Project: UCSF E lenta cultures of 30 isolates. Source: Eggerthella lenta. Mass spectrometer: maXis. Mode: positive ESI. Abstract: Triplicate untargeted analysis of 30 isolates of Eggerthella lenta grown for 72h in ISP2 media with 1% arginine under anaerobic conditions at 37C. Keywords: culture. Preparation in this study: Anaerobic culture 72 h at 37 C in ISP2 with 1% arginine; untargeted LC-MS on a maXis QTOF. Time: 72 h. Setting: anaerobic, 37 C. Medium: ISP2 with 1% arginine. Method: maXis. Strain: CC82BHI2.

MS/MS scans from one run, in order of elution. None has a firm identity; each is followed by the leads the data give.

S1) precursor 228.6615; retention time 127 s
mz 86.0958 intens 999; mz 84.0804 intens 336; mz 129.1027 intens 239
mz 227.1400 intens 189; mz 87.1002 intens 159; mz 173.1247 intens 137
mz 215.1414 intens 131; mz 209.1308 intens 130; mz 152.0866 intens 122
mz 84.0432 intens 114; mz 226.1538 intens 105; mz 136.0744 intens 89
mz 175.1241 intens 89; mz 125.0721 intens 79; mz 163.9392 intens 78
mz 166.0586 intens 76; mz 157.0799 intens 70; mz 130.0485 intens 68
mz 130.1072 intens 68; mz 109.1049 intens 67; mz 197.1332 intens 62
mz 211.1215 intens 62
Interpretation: Unknown.

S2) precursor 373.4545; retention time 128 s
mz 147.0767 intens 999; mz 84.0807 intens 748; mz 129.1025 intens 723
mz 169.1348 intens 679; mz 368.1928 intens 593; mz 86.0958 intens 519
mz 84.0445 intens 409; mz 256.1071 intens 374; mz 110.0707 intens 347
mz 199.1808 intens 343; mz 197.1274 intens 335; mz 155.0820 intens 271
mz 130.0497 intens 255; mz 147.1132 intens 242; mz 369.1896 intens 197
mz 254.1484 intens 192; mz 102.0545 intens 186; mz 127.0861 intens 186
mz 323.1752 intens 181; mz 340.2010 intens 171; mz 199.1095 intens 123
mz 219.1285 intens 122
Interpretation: Fragments with one fitting formula: 169.1348 C9H17N2O+, 147.0767 C5H11N2O3+, 130.0497 C5H8NO3+, 110.0707 C5H8N3+, 102.0545 C4H8NO2+, 86.0958 C5H12N+, 84.0807 C5H10N+, 84.0445 C4H6NO+. Often a marker: 110.0707 (histidine immonium), 86.0958 (leucine or isoleucine immonium), 84.0807 (lysine or pipecolate immonium); isomers are possible.

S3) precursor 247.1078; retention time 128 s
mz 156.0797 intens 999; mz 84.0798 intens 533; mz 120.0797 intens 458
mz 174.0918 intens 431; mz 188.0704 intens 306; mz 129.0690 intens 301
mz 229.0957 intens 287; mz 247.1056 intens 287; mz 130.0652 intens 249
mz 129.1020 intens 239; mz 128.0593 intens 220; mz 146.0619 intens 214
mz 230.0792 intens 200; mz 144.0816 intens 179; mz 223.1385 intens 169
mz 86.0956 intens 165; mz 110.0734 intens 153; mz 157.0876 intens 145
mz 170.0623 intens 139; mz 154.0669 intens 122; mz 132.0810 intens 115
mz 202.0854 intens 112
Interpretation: The ion is C13H15N2O3+. A better scan would help confirm this.
